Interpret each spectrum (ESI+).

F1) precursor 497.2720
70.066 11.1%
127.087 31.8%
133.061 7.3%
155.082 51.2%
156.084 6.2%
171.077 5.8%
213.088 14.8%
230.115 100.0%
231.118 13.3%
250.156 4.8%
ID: Assigned ions: 230.115 C9H16N3O4+, 213.088 C9H13N2O4+, 155.082 C7H11N2O2+, 127.087 C6H11N2O+. [M+H]+ of C22H36N6O7; a weak lead is CCC(C)C(NC(=O)C1CCCN1C(=O)CN)C(=O)N1CCCC1C(=O)NC(CC(N)=O)C(=O)O or something close to it. tR 132 s.
Candidates for C22H36N6O7 [M+H]+, with the chance of each: CCC(C)C(NC(=O)C1CCCN1C(=O)CN)C(=O)N1CCCC1C(=O)NC(CC(N)=O)C(=O)O (30%) | CC(C)CC(NC(=O)C1CCCN1C(=O)CN)C(=O)N1CCCC1C(=O)NC(CC(N)=O)C(=O)O (in silico) (10%) | none of these (60%)

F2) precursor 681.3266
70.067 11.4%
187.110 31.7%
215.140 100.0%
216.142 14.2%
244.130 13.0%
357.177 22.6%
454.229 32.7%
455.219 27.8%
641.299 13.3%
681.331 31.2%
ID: No annotation. tR 136 s.

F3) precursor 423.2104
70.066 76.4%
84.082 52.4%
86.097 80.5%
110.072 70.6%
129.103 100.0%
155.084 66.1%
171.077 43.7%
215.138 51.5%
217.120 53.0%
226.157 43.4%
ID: Small ions: 110.072 C5H8N3+, 86.097 C5H12N+, 70.066 C4H8N+. Commonly read as 110.072 (histidine immonium), 86.097 (leucine or isoleucine immonium), 70.066 (proline immonium), though other structures fit. tR 138 s.

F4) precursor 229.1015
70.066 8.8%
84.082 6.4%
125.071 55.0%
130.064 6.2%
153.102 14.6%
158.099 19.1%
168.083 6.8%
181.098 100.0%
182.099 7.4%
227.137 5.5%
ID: Neutral losses: CH4S to 181.098. Ion formula probably C10H17N2O2S+. This spectrum alone may not be enough to confirm it. tR 138 s.
Candidates for C10H16N2O2S [M+H]+, with the chance of each: cyclo(methionylpropyl), CSCCC1NC(=O)C2CCCN2C1=O (30%) | none of these (70%)

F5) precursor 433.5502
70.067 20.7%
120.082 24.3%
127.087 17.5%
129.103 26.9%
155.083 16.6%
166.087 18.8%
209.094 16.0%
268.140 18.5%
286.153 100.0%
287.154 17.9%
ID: Small ions: 129.103 C6H13N2O+, 127.087 C6H11N2O+, 120.082 C8H10N+. Commonly read as 120.082 (phenylalanine immonium), though other structures fit. tR 144 s.

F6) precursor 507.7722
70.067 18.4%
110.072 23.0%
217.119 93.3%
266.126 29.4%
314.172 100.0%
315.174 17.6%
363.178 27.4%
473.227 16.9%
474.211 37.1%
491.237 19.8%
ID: Small ions: 110.072 C5H8N3+. Commonly read as 110.072 (histidine immonium), though other structures fit. tR 147 s.

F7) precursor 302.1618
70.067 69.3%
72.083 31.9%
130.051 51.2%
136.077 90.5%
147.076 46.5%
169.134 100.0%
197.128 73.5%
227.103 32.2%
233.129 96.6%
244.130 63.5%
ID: Small ions: 136.077 C8H10NO+, 130.051 C5H8NO3+. Commonly read as 136.077 (tyrosine immonium), though other structures fit. tR 147 s.

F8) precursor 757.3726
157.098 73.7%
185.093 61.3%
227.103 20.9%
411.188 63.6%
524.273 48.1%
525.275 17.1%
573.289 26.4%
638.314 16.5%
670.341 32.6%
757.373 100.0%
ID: Small ions: 157.098 C7H13N2O2+. Candidate ion formulas, none certain: C36H53N8O8S+ 0.14. tR 149 s.

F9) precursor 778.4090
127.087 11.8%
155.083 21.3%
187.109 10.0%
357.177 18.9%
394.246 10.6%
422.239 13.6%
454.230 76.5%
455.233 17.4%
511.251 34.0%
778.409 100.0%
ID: Small ions: 155.083 C7H11N2O2+, 127.087 C6H11N2O+. tR 156 s.

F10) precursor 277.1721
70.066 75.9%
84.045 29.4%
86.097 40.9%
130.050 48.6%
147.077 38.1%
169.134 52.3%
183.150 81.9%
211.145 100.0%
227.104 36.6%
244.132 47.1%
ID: Small ions: 169.134 C9H17N2O+, 86.097 C5H12N+. Commonly read as 86.097 (leucine or isoleucine immonium), though other structures fit. tR 158 s.

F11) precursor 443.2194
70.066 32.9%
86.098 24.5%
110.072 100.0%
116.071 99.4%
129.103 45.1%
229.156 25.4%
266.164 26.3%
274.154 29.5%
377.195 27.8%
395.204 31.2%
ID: Small ions: 129.103 C6H13N2O+, 116.071 C5H10NO2+, 110.072 C5H8N3+. Commonly read as 110.072 (histidine immonium), though other structures fit. tR 164 s.

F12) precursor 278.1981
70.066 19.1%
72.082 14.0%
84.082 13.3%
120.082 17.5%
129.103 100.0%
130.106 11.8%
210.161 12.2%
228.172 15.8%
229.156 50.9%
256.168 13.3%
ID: Small ions: 129.103 C6H13N2O+, 84.082 C5H10N+. tR 165 s.

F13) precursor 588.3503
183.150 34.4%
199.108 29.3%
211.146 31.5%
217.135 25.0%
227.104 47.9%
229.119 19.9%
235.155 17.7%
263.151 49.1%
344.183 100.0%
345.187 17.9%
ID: Fragment formulas: 344.183 C15H26N3O6+, 227.104 C10H15N2O4+, 183.150 C10H19N2O+. Likely formula C29H45N7O6 ([M+H]+, ion C29H46N7O6+). tR 177 s.

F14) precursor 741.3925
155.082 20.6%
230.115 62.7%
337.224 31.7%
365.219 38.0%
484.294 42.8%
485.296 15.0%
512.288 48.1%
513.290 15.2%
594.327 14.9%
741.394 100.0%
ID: Main product ions: 594.327 C27H44N7O8+, 230.115 C9H16N3O4+, 155.082 C7H11N2O2+. [M+H]+ of C36H52N8O9; a weak lead is CCC(C)C(NC(=O)C1CCCN1C(=O)CNC(=O)C1CCCN1C(=O)C(N)Cc1ccccc1)C(=O)N1CCCC1C(=O)NC(CC(N)=O)C(=O)O or something close to it. tR 179 s.
Candidates for C36H52N8O9 [M+H]+, with the chance of each: CCC(C)C(NC(=O)C1CCCN1C(=O)CNC(=O)C1CCCN1C(=O)C(N)Cc1ccccc1)C(=O)N1CCCC1C(=O)NC(CC(N)=O)C(=O)O (53%) | CC(C)CC(NC(=O)C1CCCN1C(=O)CNC(=O)C1CCCN1C(=O)C(N)Cc1ccccc1)C(=O)N1CCCC1C(=O)NC(CC(N)=O)C(=O)O (in silico) (3%) | none of these (44%)

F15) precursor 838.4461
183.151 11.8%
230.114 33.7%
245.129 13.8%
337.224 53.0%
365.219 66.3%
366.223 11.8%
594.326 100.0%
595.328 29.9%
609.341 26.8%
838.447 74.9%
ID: Assigned ions: 337.224 C16H33O7+, 245.129 C14H17N2O2+, 230.114 C9H16N3O4+. [M+H]+ of C41H59N9O10; a weak lead is CCC(C)C(NC(=O)C1CCCN1C(=O)CNC(=O)C1CCCN1C(=O)C(Cc1ccccc1)NC(=O)C1CCCN1)C(=O)N1CCCC1C(=O)NC(CC(N)=O)C(=O)O or something close to it. tR 180 s.
Candidates for C41H59N9O10 [M+H]+, with the chance of each: CCC(C)C(NC(=O)C1CCCN1C(=O)CNC(=O)C1CCCN1C(=O)C(Cc1ccccc1)NC(=O)C1CCCN1)C(=O)N1CCCC1C(=O)NC(CC(N)=O)C(=O)O (52%) | CC(C)CC(NC(=O)C1CCCN1C(=O)CNC(=O)C1CCCN1C(=O)C(Cc1ccccc1)NC(=O)C1CCCN1)C(=O)N1CCCC1C(=O)NC(CC(N)=O)C(=O)O (in silico) (5%) | none of these (43%)

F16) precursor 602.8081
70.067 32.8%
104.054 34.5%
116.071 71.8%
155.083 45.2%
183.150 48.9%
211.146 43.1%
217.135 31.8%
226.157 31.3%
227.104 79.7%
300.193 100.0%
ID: Small ions: 155.083 C7H11N2O2+, 116.071 C5H10NO2+. tR 184 s.

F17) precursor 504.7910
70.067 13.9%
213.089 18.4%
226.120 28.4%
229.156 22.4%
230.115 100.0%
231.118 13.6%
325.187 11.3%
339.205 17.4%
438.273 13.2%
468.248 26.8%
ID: No annotation. tR 185 s.

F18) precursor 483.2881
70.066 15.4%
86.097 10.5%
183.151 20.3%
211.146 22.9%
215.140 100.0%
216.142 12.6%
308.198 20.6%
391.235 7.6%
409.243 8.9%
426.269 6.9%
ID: Small ions: 86.097 C5H12N+. tR 186 s.

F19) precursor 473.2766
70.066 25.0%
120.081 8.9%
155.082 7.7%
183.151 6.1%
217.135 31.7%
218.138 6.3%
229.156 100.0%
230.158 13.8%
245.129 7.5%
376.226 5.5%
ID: Small ions: 120.081 C8H10N+. Candidate ion formulas, none certain: C25H37N4O5+ 0.16. tR 188 s.

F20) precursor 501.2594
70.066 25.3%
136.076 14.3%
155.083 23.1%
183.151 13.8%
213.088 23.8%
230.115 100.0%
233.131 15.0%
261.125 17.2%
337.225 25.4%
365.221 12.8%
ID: Unknown. tR 191 s.

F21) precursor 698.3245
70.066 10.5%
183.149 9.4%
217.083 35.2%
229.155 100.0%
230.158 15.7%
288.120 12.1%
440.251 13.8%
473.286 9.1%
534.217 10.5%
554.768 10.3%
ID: Small ions: 70.066 C4H8N+. tR 195 s.

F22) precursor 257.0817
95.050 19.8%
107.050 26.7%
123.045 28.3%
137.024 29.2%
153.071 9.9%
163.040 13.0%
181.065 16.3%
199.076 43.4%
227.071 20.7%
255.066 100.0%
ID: Neutral losses: CH2O to 227.071. Assigned ions: 199.076 C13H11O2+, 137.024 C7H5O3+, 123.045 C7H7O2+, 107.050 C7H7O+. The ion is C15H13O4+. tR 200 s.

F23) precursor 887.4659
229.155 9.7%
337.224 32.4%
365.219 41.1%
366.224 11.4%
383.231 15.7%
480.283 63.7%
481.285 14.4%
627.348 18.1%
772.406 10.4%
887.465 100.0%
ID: No annotation. tR 200 s.

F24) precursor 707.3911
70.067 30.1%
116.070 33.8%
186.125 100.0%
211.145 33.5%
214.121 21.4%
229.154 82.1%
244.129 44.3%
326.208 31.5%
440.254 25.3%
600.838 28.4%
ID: No annotation. tR 201 s.

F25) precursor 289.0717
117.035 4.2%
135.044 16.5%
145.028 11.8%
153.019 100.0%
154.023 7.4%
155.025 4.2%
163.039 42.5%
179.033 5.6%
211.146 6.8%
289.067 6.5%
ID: Ion formula probably C15H13O6+. This spectrum alone may not be enough to confirm it. tR 203 s.
Candidates, with the chance of each: Epigallocatechin, Oc1cc(O)c2c(c1)OC(c1cc(O)c(O)c(O)c1)C(O)C2 as [M+H-H2O]+ (30%) | O=C1C=CC(C2Oc3cc(O)cc(O)c3CC2O)=CC1=O as [M+H]+ (4%) | none of these (66%)

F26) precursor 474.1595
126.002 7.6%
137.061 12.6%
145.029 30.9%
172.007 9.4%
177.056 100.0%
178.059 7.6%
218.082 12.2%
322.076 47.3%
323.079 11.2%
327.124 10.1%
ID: Fragment formulas: 322.076 C15H16NO5S+, 177.056 C10H9O3+, 145.029 C9H5O2+. Likely formula C24H27NO7S ([M+H]+, ion C24H28NO7S+). tR 227 s.

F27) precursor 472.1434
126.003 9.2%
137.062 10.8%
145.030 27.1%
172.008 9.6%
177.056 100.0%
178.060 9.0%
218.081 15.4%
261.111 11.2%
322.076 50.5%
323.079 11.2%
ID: Peaks explained: 322.076 C15H16NO5S+, 177.056 C10H9O3+, 172.008 C6H6NO3S+, 145.030 C9H5O2+, 137.062 C8H9O2+. Likely formula C24H25NO7S ([M+H]+, ion C24H26NO7S+). tR 228 s.
Candidates for C24H25NO7S [M+H]+, with the chance of each: COc1cc(C=CC(=O)C=C(C=Cc2ccc(O)c(OC)c2)NC(CS)C(=O)O)ccc1O (12%) | none of these (88%)

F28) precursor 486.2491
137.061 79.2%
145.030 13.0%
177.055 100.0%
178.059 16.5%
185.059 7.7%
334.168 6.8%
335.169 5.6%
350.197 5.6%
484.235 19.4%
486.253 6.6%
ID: Main product ions: 334.168 C18H24NO5+, 177.055 C10H9O3+, 145.030 C9H5O2+, 137.061 C8H9O2+. Ion formula probably C27H36NO7+. tR 253 s.

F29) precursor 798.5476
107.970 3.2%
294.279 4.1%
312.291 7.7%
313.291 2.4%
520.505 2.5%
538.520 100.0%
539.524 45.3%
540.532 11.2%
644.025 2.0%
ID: The ion is C40H81NO12P+. tR 303 s.

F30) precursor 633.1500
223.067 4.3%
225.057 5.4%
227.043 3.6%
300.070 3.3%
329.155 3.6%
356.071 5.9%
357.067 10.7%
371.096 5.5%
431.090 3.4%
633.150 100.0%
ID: Reads as siloxane background ion. This scan alone may not settle the call. tR 390 s.

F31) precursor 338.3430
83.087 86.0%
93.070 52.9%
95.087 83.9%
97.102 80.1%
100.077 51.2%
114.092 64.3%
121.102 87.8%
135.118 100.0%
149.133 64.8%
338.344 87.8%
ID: Peaks explained: 149.133 C11H17+, 135.118 C10H15+, 121.102 C9H13+, 97.102 C7H13+, 95.087 C7H11+, 83.087 C6H11+. Likely formula C22H43NO ([M+H]+, ion C22H44NO+). tR 404 s.

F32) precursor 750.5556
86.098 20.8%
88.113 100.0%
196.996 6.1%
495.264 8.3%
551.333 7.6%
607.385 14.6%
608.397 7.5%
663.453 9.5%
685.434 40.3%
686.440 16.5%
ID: Small ions: 88.113 C5H14N+, 86.098 C5H12N+. Commonly read as 86.098 (leucine or isoleucine immonium), though other structures fit. tR 491 s.

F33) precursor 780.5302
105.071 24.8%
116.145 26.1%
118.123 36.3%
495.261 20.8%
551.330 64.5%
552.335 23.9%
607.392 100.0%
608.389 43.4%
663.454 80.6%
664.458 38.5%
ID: Small ions: 118.123 C6H16NO+, 116.145 C7H18N+, 105.071 C8H9+. tR 503 s.

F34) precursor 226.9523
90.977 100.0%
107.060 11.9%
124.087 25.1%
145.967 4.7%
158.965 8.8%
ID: Reads as inorganic or metal-containing ion. tR 562 s.

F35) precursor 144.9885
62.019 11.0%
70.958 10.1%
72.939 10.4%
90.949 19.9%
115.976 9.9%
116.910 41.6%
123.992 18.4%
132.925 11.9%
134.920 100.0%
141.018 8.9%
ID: Reads as inorganic or metal-containing ion. tR 587 s.

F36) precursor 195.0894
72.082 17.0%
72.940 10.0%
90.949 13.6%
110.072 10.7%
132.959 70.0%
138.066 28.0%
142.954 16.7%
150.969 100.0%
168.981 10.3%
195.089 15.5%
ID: Small ions: 110.072 C5H8N3+, 72.082 C4H10N+. tR 600 s.

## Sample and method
Species: Bifidobacterium longum subsp. infantis
Instrument: impact HD
Material: bacterial culture
Time: 48 h
Extract: methanol-water (1:1)
Medium: diluted BHI
Strain: ATCC 15697
Setting: anaerobic
Treatment: reference chemical compound mix
Project: Human Gut Bacteria Pilot Biotransformation 48h
